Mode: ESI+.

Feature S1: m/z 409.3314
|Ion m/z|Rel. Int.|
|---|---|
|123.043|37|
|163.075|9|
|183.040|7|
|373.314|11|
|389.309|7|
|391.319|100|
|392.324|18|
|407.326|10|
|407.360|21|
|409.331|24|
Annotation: Ion formula C25H45O4+; adduct and structure open. This scan alone may not settle the call. Retention 8.0 min.
Assigned peaks: 409.331: C25H45O4+ (precursor); 391.319: C25H43O3+ (loss of H2O); 163.075: C10H11O2+; 123.043: C7H7O2+

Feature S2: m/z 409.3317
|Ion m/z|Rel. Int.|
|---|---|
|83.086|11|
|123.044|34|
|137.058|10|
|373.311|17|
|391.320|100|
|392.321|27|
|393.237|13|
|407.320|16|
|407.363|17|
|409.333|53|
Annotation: Precursor loses H2O to 391.320, 2 H2O to 373.311. Fragments with one fitting formula: 123.044 C7H7O2+, 83.086 C6H11+. Retention 8.0 min.

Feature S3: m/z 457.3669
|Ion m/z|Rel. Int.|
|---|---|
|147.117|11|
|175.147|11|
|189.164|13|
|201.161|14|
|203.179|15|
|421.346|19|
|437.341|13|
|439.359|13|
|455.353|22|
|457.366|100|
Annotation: C30H49O3+; most likely C30H48O3 as [M+H]+. No structure assigned. Retention 8.0 min.
Assigned peaks: 457.366: C30H49O3+ (precursor); 421.346: C30H45O+ (loss of 2 H2O); 203.179: C15H23+; 189.164: C14H21+; 175.147: C13H19+; 147.117: C11H15+

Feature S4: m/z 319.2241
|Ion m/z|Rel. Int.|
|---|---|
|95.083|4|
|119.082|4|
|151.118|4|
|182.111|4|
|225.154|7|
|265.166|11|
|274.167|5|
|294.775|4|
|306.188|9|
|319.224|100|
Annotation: Ion formula probably C18H32NaO3+. This ion alone may not settle the call. Retention 8.0 min.

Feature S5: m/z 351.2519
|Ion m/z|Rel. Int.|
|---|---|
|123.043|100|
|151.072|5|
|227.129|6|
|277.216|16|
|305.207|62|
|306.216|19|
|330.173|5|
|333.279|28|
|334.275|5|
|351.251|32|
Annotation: C21H35O4+; most likely C21H34O4 as [M+H]+. No structure assigned. Retention 8.0 min.
Assigned peaks: 351.251: C21H35O4+ (precursor); 277.216: C18H29O2+ (loss of C3H6O2); 123.043: C7H7O2+

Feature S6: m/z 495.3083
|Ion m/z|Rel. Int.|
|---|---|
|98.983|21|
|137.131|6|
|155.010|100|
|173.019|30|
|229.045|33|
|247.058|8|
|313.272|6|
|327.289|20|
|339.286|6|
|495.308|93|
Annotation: Probably LPG O-18:2, C24H47O8P, as [M+H]+. Retention 8.1 min.
Assigned peaks: 495.308: C24H48O8P+ (precursor); 339.286: C21H39O3+; 313.272: C19H37O3+; 173.019: C3H10O6P+; 155.010: C3H8O5P+; 137.131: C10H17+

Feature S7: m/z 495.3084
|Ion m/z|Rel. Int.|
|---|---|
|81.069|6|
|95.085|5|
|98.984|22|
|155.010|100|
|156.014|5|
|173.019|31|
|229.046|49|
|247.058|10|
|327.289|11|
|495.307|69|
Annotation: Probably LPG O-18:2, C24H47O8P, as [M+H]+. Retention 8.1 min.
Assigned peaks: 495.307: C24H48O8P+ (precursor); 327.289: C20H39O3+; 247.058: C6H16O8P+; 229.046: C6H14O7P+; 173.019: C3H10O6P+; 155.010: C3H8O5P+; 98.984: H4O4P+; 95.085: C7H11+; 81.069: C6H9+

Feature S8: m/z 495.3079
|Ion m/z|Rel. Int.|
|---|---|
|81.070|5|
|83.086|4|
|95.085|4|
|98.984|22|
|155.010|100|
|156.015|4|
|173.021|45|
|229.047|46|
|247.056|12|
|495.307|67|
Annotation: C24H48O8P+; most likely C24H47O8P as [M+H]+. No structure assigned. Class: Glycerophospholipids. Retention 8.1 min.
Assigned peaks: 495.307: C24H48O8P+ (precursor); 247.056: C6H16O8P+; 229.047: C6H14O7P+; 173.021: C3H10O6P+; 155.010: C3H8O5P+; 98.984: H4O4P+; 95.085: C7H11+; 83.086: C6H11+; 81.070: C6H9+

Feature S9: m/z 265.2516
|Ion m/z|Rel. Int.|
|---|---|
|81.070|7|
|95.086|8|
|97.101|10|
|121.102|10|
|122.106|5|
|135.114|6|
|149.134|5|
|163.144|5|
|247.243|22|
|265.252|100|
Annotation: Ion formula C18H33O+; adduct and structure open. Retention 8.1 min.

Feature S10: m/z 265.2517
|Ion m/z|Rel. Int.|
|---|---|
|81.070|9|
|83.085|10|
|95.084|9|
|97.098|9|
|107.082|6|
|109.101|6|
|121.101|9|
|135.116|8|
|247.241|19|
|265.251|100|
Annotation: Ion formula C18H33O+; adduct and structure open. Class: Fatty Acyls. Retention 8.1 min.
Assigned peaks: 265.251: C18H33O+ (precursor); 247.241: C18H31+ (loss of H2O); 135.116: C10H15+; 121.101: C9H13+; 109.101: C8H13+; 83.085: C6H11+; 81.070: C6H9+

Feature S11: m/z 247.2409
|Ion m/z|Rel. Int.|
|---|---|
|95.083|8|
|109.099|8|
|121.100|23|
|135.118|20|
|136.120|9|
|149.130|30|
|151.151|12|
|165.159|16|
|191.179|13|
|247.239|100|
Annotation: Ion formula probably C18H31+. Retention 8.2 min.

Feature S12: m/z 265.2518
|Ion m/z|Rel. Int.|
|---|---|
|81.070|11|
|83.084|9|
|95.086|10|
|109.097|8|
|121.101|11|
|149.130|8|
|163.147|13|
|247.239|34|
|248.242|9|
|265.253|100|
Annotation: Ion formula C18H33O+; adduct and structure open. Retention 8.2 min.

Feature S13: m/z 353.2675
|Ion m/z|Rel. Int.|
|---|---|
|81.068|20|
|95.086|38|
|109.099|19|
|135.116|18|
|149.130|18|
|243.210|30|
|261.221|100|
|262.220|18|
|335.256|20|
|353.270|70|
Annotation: Precursor loses H2O to 335.256. Ranked ion formulas (unconfirmed): C21H37O4+ 0.92. Top candidate: [M+H]+ of C21H36O4. Assuming C21H37O4+: fragment formulas: 335.256 C21H35O3+, 261.221 C18H29O+, 243.210 C18H27+, 135.116 C10H15+, 95.086 C7H11+. Retention 8.2 min.

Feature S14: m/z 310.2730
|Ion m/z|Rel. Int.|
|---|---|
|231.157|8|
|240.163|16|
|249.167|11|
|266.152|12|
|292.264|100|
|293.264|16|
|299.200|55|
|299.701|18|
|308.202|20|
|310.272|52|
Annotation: Ion formula probably C19H36NO2+. This scan alone may not settle the call. Retention 8.2 min.

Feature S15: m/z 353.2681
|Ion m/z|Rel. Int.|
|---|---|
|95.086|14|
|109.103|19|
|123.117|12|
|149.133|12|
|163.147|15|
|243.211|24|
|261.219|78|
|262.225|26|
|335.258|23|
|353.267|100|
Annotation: C21H37O4+; most likely C21H36O4 as [M+H]+. No structure assigned. This scan alone may not settle the call. Retention 8.2 min.
Assigned peaks: 353.267: C21H37O4+ (precursor); 335.258: C21H35O3+ (loss of H2O); 261.219: C18H29O+ (loss of C3H8O3); 163.147: C12H19+; 123.117: C9H15+

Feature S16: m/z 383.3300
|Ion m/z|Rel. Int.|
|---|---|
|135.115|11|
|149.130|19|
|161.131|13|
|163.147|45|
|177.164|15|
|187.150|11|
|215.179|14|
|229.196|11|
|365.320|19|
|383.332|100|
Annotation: Precursor loses H2O to 365.320. Fragments with one fitting formula: 163.147 C12H19+, 161.131 C12H17+. Retention 8.3 min.

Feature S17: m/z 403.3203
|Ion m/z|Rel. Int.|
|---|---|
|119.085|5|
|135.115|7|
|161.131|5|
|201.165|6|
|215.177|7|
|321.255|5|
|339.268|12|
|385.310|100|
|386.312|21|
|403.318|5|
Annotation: [M+H-H2O]+ of C26H44O4; a weak lead is CCOC(=O)CCC(C)C1CCC2C3CC(O)C4CC(O)CCC4(C)C3CCC12C or something close to it. Class: Steroids and steroid derivatives. Retention 8.3 min.
Assigned peaks: 403.318: C26H43O3+ (precursor); 385.310: C26H41O2+ (loss of H2O); 339.268: C24H35O+ (loss of C2H8O2); 321.255: C24H33+ (loss of C2H10O3); 215.177: C16H23+; 161.131: C12H17+; 135.115: C10H15+; 119.085: C9H11+
Possible structures (probability): CCOC(=O)CCC(C)C1CCC2C3CC(O)C4CC(O)CCC4(C)C3CCC12C as [M+H-H2O]+: 42%; CCOC(=O)CCC(C)C1CCC2C3CC=C4CC(O)CCC4(C)C3CCC12C as [M+H]+: 16%; CCOC(=O)CCC(C)C1CCC2C3C(O)CC4CC(O)CCC4(C)C3CCC12C as [M+H-H2O]+: 12%; CCOC(=O)CCC(C)C1CCC2C3CCC4CC(O)CCC4(C)C3CC(O)C12C as [M+H-H2O]+: 6%; none of these: 24%

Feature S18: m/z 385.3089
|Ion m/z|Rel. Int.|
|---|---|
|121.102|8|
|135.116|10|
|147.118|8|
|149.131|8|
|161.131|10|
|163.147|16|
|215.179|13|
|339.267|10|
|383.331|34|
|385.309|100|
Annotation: Ion formula C26H41O2+; adduct and structure open. Class: Steroids and steroid derivatives. Retention 8.3 min.
Assigned peaks: 385.309: C26H41O2+ (precursor); 339.267: C24H35O+ (loss of C2H6O); 215.179: C16H23+; 163.147: C12H19+; 161.131: C12H17+; 149.131: C11H17+; 135.116: C10H15+

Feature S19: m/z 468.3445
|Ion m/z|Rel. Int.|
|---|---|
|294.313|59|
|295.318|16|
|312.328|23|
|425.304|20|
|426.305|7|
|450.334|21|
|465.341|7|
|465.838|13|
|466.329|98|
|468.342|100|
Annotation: Ion formula C23H51NO6P+; adduct and structure open. Retention 8.3 min.

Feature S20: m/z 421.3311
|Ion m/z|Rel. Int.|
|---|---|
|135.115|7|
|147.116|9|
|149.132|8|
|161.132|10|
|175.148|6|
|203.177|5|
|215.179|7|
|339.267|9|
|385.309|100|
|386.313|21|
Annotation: [M+H]+ of C26H44O4; a weak lead is CCOC(=O)CCC(C)C1CCC2C3CCC4CC(O)CCC4(C)C3CC(O)C12C or something close to it. Class: Steroids and steroid derivatives. Retention 8.3 min.
Assigned peaks: 385.309: C26H41O2+ (loss of 2 H2O); 339.267: C24H35O+ (loss of C2H10O3); 215.179: C16H23+; 161.132: C12H17+; 149.132: C11H17+; 147.116: C11H15+
Possible structures for C26H44O4 [M+H]+ (probability): CCOC(=O)CCC(C)C1CCC2C3CCC4CC(O)CCC4(C)C3CC(O)C12C: 20%; CCOC(=O)CCC(C)C1CCC2C3CC(O)C4CC(O)CCC4(C)C3CCC12C: 6%; CCOC(=O)CCC(C)C1CCC2C3C(O)CC4CC(O)CCC4(C)C3CCC12C: 5%; none of these: 69%

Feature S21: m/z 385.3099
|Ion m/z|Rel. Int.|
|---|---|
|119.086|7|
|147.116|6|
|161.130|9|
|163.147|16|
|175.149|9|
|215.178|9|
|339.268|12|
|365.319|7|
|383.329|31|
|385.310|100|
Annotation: Ion formula probably C26H41O2+. This ion alone may not settle the call. Retention 8.3 min.

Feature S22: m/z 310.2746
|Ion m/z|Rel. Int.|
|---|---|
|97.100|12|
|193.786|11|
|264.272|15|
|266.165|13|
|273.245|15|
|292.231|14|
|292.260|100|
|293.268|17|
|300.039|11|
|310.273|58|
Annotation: Ion formula probably C19H36NO2+. This scan alone may not settle the call. Retention 8.4 min.

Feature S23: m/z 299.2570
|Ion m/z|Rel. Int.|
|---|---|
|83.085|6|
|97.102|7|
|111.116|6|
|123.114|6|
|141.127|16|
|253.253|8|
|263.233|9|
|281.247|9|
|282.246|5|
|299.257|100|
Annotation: Ion formula C18H35O3+; adduct and structure open. This scan alone may not settle the call. Retention 8.4 min.

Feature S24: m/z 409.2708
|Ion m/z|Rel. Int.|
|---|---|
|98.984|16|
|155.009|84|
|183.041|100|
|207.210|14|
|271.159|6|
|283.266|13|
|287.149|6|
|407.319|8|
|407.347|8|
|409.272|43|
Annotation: Ion formula probably C20H42O6P+. Retention 8.4 min.
Assigned peaks: 409.272: C20H42O6P+ (precursor); 207.210: C15H27+; 183.041: C5H12O5P+; 155.009: C3H8O5P+; 98.984: H4O4P+
Possible structures for C20H41O6P [M+H]+ (probability): (5-pentadecyl-1,4-dioxan-2-yl)methyl dihydrogen phosphate, CCCCCCCCCCCCCCCC1COC(COP(=O)(O)O)CO1: 19%; 2-phosphonooxyethyl octadecanoate, CCCCCCCCCCCCCCCCCC(=O)OCCOP(=O)(O)O: 5%; none of these: 76%

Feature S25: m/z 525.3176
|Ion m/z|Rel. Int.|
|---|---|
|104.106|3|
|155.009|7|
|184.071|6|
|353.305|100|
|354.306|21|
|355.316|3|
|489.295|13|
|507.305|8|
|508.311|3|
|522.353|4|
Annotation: Ion formula probably C25H50O9P+. Retention 8.4 min.

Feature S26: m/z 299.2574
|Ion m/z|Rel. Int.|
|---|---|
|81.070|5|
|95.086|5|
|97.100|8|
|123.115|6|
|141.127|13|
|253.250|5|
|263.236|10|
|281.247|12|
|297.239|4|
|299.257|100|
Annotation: C18H35O3+; most likely C18H34O3 as [M+H]+. No structure assigned. Retention 8.4 min.
Assigned peaks: 299.257: C18H35O3+ (precursor); 281.247: C18H33O2+ (loss of H2O); 263.236: C18H31O+ (loss of 2 H2O); 253.250: C17H33O+ (loss of CH2O2); 141.127: C9H17O+; 123.115: C9H15+; 97.100: C7H13+; 95.086: C7H11+; 81.070: C6H9+
Possible structures for C18H34O3 [M+H]+ (probability): 10-Oxooctadecanoic acid, CCCCCCCCC(=O)CCCCCCCCC(=O)O: 26%; FA 18:1+1O, CCCCCCCCC1OC1CCCCCCCC(=O)O: 5%; none of these: 69%

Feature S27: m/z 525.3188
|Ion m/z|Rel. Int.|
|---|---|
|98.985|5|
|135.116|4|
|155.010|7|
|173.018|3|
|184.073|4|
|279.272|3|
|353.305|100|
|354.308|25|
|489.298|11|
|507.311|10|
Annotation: C25H50O9P+; most likely C25H49O9P as [M+H]+. No structure assigned. Class: Glycerophospholipids. This scan alone may not settle the call. Retention 8.4 min.
Assigned peaks: 353.305: C22H41O3+; 155.010: C3H8O5P+; 98.985: H4O4P+

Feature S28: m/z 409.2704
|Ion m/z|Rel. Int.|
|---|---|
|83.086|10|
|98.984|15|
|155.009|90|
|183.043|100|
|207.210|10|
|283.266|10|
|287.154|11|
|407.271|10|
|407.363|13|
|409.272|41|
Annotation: Ion formula probably C20H42O6P+. Retention 8.4 min.

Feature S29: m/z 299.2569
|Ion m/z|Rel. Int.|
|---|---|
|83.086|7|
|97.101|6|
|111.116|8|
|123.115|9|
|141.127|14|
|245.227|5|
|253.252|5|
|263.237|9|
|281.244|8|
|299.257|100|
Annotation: Ion formula C18H35O3+; adduct and structure open. This scan alone may not settle the call. Retention 8.4 min.
Assigned peaks: 299.257: C18H35O3+ (precursor); 253.252: C17H33O+ (loss of CH2O2); 141.127: C9H17O+; 123.115: C9H15+; 111.116: C8H15+; 97.101: C7H13+; 83.086: C6H11+

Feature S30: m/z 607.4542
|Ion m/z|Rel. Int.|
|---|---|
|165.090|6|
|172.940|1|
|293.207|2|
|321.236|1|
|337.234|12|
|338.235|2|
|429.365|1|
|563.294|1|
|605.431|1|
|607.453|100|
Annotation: Ion formula probably C34H64NaO7+. Retention 8.5 min.
Assigned peaks: 607.453: C34H64NaO7+ (precursor); 293.207: C16H30NaO3+; 165.090: C10H13O2+

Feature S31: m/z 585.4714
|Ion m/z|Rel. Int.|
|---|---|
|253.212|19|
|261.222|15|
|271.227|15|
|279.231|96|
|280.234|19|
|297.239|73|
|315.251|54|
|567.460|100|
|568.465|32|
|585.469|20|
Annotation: Ion formula probably C34H65O7+. Retention 8.5 min.
Assigned peaks: 585.469: C34H65O7+ (precursor); 567.460: C34H63O6+ (loss of H2O); 315.251: C18H35O4+; 279.231: C18H31O2+

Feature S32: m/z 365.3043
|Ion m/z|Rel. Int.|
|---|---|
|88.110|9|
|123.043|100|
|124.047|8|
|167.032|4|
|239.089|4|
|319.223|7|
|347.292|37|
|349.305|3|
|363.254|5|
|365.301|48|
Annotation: C23H41O3+; most likely C23H40O3 as [M+H]+. No structure assigned. This scan alone may not settle the call. Retention 8.5 min.
Assigned peaks: 365.301: C23H41O3+ (precursor); 347.292: C23H39O2+ (loss of H2O); 123.043: C7H7O2+

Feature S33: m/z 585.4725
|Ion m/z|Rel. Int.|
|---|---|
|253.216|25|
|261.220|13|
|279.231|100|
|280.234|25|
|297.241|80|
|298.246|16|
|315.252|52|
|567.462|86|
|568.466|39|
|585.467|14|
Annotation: Ion formula probably C34H65O7+. Retention 8.5 min.
Assigned peaks: 585.467: C34H65O7+ (precursor); 315.252: C18H35O4+; 297.241: C18H33O3+; 279.231: C18H31O2+; 261.220: C18H29O+; 253.216: C16H29O2+

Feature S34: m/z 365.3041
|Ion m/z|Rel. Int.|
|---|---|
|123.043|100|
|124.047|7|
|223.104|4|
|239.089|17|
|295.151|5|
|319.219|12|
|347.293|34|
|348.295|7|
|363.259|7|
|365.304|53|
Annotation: C23H41O3+; most likely C23H40O3 as [M+H]+. No structure assigned. Retention 8.5 min.
Assigned peaks: 365.304: C23H41O3+ (precursor); 347.293: C23H39O2+ (loss of H2O); 123.043: C7H7O2+

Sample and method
Species: Mus musculus
Acquired on: maXis
Preparation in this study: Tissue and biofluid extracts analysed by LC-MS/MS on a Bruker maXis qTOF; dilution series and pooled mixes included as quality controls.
Treatment: saline, Streptococcus
Material: feces
Dataset: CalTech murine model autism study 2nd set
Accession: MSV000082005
